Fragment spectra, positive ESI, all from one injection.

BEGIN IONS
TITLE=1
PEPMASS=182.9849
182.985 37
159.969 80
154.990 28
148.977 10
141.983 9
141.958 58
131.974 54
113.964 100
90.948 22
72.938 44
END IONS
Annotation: Reads as inorganic or metal-containing ion. Confidence 0.80. Eluted at 1273 s.

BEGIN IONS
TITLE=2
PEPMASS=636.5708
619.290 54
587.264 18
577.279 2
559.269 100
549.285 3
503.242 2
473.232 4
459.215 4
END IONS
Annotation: Best ion formula, uncertain: C43H74NO2+. This scan alone may not settle the call. Much of the strong signal is not assigned to this ion. Eluted at 1238 s.

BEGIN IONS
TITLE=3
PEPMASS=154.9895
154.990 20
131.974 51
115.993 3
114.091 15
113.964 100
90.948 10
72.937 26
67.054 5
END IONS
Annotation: Reads as inorganic or metal-containing ion. Confidence 0.80. Eluted at 1274 s.

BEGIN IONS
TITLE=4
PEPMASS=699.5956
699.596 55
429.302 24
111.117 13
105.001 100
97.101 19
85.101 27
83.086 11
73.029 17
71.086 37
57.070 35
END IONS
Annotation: Ion C42H83O5S+, likely [M+H]+ of C42H82O5S; structure open. Confidence 0.87. Eluted at 1247 s.
Possible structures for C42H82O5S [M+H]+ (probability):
- 0.30 octadecyl 3-(3-octadecoxy-3-oxopropyl)sulfinylpropanoate, CCCCCCCCCCCCCCCCCCOC(=O)CCS(=O)CCC(=O)OCCCCCCCCCCCCCCCCCC
- 0.03 CC(C)CCCCCCCCCCCCCCCOC(=O)CC[S+]([O-])CCC(=O)OCCCCCCCCCCCCCCCC(C)C (in silico)
- 0.67 none of these
Peak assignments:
- 57.070 C4H9+
- 71.086 C5H11+
- 73.029 C3H5O2+
- 83.086 C6H11+
- 85.101 C6H13+
- 97.101 C7H13+
- 105.001 C3H5O2S+
- 111.117 C8H15+
- 429.302 C24H45O4S+
- 699.596 precursor

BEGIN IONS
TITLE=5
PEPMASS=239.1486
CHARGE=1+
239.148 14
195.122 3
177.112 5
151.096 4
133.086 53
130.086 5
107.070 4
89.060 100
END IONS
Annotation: Likely pentaethylene glycol, OCCOCCOCCOCCOCCO (C10H22O6, [M+H]+). Confidence 0.90. Eluted at 1231 s.
Possible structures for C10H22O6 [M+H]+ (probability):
- 0.90 pentaethylene glycol, OCCOCCOCCOCCOCCO
- 0.10 none of these
Peak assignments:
- 89.060 C4H9O2+ (piece *CCOCCO)
- 133.086 C6H13O3+ (piece *CCOCCOCCO)
- 177.112 C8H17O4+ (piece *CCOCCOCCOCCO)
- 239.148 precursor

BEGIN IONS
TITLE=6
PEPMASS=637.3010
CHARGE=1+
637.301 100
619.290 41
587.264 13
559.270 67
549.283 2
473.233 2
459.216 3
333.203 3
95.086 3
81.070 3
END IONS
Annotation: Ion C37H41N4O6+, likely [M+H]+ of C37H40N4O6; structure open. Confidence 0.72. Eluted at 1250 s.
Peak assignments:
- 81.070 C6H9+
- 95.086 C7H11+
- 559.270 C35H35N4O3+
- 587.264 C36H35N4O4+
- 619.290 C37H39N4O5+
- 637.301 precursor

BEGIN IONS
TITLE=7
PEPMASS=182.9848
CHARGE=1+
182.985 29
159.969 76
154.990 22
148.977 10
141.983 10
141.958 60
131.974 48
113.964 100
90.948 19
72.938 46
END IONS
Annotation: Reads as inorganic or metal-containing ion. Confidence 0.80. Eluted at 1239 s.

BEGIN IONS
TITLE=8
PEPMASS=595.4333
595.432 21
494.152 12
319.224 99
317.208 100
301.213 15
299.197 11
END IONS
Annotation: Ion C36H60NaO5+, likely [M+Na]+ of C36H60O5; structure open. Confidence 0.82. Eluted at 1256 s.
Peak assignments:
- 299.197 C18H28NaO2+
- 301.213 C18H30NaO2+
- 317.208 C18H30NaO3+
- 319.224 C18H32NaO3+
- 595.432 precursor

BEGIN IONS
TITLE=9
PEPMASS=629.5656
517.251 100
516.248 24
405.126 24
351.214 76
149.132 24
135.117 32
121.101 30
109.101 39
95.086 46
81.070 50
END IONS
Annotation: Fragments with one fitting formula: 149.132 C11H17+, 135.117 C10H15+, 121.101 C9H13+, 109.101 C8H13+, 95.086 C7H11+, 81.070 C6H9+. Eluted at 1249 s.

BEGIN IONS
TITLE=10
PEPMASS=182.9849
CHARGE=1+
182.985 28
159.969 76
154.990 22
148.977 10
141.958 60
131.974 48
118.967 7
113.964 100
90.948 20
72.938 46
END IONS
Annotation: Reads as inorganic or metal-containing ion. Confidence 0.80. Eluted at 1261 s.

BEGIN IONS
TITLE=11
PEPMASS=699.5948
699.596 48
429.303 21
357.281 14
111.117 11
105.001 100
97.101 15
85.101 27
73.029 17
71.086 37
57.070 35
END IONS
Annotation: Ion C42H83O5S+, likely [M+H]+ of C42H82O5S; structure open. Confidence 0.87. Eluted at 1270 s.
Possible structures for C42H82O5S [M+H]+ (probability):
- 0.30 octadecyl 3-(3-octadecoxy-3-oxopropyl)sulfinylpropanoate, CCCCCCCCCCCCCCCCCCOC(=O)CCS(=O)CCC(=O)OCCCCCCCCCCCCCCCCCC
- 0.03 CC(C)CCCCCCCCCCCCCCCOC(=O)CC[S+]([O-])CCC(=O)OCCCCCCCCCCCCCCCC(C)C (in silico)
- 0.67 none of these
Peak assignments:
- 57.070 C4H9+
- 71.086 C5H11+
- 73.029 C3H5O2+
- 85.101 C6H13+
- 97.101 C7H13+
- 105.001 C3H5O2S+
- 111.117 C8H15+
- 357.281 C21H41O2S+
- 429.303 C24H45O4S+
- 699.596 precursor

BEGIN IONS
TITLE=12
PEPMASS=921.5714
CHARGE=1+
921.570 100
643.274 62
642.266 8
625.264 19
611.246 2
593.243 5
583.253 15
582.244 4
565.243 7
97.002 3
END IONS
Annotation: Best ion formula, uncertain: C55H77N4O8+. Confidence 0.57. Eluted at 1275 s.
Peak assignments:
- 565.243 C33H33N4O5+
- 583.253 C33H35N4O6+
- 625.264 C35H37N4O7+
- 642.266 C35H38N4O8+•
- 643.274 C35H39N4O8+
- 921.570 precursor

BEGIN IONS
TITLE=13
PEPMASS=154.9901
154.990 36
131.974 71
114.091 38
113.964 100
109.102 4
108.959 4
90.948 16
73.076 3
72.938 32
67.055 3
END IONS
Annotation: Reads as inorganic or metal-containing ion. Confidence 0.80. Eluted at 1251 s.

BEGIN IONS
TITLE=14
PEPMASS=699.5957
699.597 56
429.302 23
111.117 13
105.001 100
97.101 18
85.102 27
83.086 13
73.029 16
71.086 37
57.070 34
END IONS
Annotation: Ion C42H83O5S+, likely [M+H]+ of C42H82O5S; structure open. Confidence 0.87. Eluted at 1235 s.
Possible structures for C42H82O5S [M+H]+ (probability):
- 0.30 octadecyl 3-(3-octadecoxy-3-oxopropyl)sulfinylpropanoate, CCCCCCCCCCCCCCCCCCOC(=O)CCS(=O)CCC(=O)OCCCCCCCCCCCCCCCCCC
- 0.03 CC(C)CCCCCCCCCCCCCCCOC(=O)CC[S+]([O-])CCC(=O)OCCCCCCCCCCCCCCCC(C)C (in silico)
- 0.67 none of these
Peak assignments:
- 57.070 C4H9+
- 71.086 C5H11+
- 73.029 C3H5O2+
- 83.086 C6H11+
- 85.102 C6H13+
- 97.101 C7H13+
- 105.001 C3H5O2S+
- 111.117 C8H15+
- 429.302 C24H45O4S+
- 699.597 precursor

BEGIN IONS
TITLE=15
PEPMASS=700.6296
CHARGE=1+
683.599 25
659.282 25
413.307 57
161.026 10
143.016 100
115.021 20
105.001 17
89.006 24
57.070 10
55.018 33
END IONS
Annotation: Unknown. Eluted at 1242 s.

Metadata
Source: Solanum asperum
Mass spectrometer: Q Exactive Plus
Preparation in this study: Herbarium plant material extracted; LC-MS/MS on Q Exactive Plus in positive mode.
Method: positive mode, Q Exactive Plus
Material: herbarium plant specimen
Study: RFA Herbarium Solanum samples 2018
